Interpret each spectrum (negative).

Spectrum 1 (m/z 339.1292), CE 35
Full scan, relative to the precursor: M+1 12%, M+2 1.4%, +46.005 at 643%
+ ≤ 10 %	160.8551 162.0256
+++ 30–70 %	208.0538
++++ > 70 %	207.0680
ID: The ion is C13H23O10-. This scan alone may not settle the call. tR 22.0 min.

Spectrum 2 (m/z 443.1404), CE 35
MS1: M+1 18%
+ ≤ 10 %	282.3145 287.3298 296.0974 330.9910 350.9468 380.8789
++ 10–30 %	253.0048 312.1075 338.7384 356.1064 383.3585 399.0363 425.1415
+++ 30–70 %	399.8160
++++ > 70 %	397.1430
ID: Tentative composition C16H27O14-. Much of the strong signal is not assigned to this ion. tR 22.5 min.

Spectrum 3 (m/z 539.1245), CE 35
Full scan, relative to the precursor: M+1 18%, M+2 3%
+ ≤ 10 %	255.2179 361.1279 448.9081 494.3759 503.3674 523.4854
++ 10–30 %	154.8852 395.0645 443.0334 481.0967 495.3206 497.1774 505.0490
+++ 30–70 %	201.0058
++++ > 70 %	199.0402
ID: Tentative formulas, best first: C25H23N4O8S- 0.09. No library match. tR 21.9 min.

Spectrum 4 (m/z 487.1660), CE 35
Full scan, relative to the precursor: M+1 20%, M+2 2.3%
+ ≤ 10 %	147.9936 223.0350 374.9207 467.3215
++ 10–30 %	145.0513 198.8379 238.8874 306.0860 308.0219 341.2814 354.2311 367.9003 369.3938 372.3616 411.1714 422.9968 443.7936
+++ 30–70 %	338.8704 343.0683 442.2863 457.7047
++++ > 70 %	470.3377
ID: Tentative composition C18H31O15-. Much of the strong signal is not assigned to this ion. tR 23.6 min.

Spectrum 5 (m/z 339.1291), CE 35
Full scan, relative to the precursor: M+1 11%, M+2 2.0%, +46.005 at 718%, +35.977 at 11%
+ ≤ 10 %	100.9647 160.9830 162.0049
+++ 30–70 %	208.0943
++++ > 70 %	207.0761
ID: The ion is C13H23O10-. This scan alone may not settle the call. Much of the strong signal is not assigned to this ion. tR 22.1 min.

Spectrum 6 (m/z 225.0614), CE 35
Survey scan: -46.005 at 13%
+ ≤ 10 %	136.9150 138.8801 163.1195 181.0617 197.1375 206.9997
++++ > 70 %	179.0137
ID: The ion is C7H13O8-. This scan alone may not settle the call. Much of the strong signal is not assigned to this ion. tR 23.3 min.

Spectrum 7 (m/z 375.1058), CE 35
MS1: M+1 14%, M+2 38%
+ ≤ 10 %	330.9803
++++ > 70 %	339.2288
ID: Tentative composition C13H24ClO10-. This ion alone may not settle the call. Much of the strong signal is not assigned to this ion. tR 22.5 min.

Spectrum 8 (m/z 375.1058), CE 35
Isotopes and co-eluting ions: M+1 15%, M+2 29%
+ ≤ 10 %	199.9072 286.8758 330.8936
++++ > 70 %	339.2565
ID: Tentative composition C13H24ClO10-. This ion alone may not settle the call. Much of the strong signal is not assigned to this ion. tR 23.0 min.

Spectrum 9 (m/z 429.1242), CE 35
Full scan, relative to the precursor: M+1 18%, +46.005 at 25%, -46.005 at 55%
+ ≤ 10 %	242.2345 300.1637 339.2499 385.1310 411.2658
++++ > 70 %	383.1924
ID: Tentative composition C15H25O14-. This scan alone may not settle the call. Much of the strong signal is not assigned to this ion. tR 23.8 min.

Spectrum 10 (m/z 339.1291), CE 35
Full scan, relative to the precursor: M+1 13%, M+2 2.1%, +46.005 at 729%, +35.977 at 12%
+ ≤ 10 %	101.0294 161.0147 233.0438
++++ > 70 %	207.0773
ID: The ion is C13H23O10-. This scan alone may not settle the call. Much of the strong signal is not assigned to this ion. tR 22.2 min.

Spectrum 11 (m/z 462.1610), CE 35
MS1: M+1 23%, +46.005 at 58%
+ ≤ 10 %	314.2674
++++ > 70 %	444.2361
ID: Tentative composition C24H24N5O3S-. Much of the strong signal is not assigned to this ion. tR 23.4 min.

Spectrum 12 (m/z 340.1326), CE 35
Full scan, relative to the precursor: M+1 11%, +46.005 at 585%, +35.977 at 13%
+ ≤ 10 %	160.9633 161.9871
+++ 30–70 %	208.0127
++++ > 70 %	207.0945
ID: Tentative composition C13H23O10-. What was isolated is the M+1 isotope of that ion. tR 23.2 min.

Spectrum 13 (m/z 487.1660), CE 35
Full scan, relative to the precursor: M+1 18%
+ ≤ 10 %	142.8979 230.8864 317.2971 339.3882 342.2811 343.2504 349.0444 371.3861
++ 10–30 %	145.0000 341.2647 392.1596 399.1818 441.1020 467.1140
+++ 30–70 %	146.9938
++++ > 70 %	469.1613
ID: Tentative composition C18H31O15-. This scan alone may not settle the call. tR 22.0 min.

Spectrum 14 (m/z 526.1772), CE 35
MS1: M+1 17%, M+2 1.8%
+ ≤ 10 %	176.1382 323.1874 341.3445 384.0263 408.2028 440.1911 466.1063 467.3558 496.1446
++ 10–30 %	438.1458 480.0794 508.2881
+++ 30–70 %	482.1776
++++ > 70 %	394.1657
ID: Tentative formulas, best first: C31H26F2N3OS- 0.47. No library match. tR 22.1 min.

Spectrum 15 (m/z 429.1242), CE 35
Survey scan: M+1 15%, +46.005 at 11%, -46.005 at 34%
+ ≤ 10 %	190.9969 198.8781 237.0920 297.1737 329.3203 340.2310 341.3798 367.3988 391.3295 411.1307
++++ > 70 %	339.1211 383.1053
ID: Tentative formulas, best first: C23H20F3N2OS- 0.41. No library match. tR 22.1 min.

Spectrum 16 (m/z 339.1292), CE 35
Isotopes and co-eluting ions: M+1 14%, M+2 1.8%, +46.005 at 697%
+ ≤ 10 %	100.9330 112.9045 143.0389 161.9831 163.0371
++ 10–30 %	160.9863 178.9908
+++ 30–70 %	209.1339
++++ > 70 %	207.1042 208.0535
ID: The ion is C13H23O10-. This scan alone may not settle the call. Much of the strong signal is not assigned to this ion. tR 21.9 min.

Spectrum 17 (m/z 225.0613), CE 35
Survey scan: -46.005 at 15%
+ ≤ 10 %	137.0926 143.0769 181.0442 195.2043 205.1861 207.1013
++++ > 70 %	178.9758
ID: The ion is C7H13O8-. This scan alone may not settle the call. Much of the strong signal is not assigned to this ion. tR 22.7 min.

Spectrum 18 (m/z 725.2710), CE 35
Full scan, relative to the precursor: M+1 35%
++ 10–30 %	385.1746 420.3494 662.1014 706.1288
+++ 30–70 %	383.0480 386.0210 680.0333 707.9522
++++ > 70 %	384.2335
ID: Tentative formulas, best first: C40H41N2O11- 0.16. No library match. tR 21.8 min.

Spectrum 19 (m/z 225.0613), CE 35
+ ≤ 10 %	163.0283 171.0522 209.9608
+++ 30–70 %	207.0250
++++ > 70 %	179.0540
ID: Tentative composition C7H13O8-. tR 22.2 min.

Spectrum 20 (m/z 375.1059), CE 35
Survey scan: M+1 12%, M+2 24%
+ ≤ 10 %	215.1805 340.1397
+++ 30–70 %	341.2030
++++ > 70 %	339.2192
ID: Tentative composition C13H24ClO10-. This ion alone may not settle the call. Much of the strong signal is not assigned to this ion. tR 22.4 min.

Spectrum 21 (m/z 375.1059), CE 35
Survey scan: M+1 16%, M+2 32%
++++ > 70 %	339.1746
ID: Tentative composition C13H24ClO10-. This ion alone may not settle the call. Much of the strong signal is not assigned to this ion. tR 21.9 min.

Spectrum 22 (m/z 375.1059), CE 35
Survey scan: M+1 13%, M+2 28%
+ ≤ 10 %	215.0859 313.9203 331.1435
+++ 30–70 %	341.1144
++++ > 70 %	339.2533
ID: Tentative composition C13H24ClO10-. This ion alone may not settle the call. Much of the strong signal is not assigned to this ion. tR 22.4 min.

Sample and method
Listed for the study as a whole: Petroselinum crispum, blank sample
Mass spectrometer: LTQ-FT (Thermo Fisher Scientific)
Run details: tissue: root; cultivar: Paramount; treatment: cultivation shelf grown; organism: Petroselinum crispum
Study: LC-MS analysis of parsley
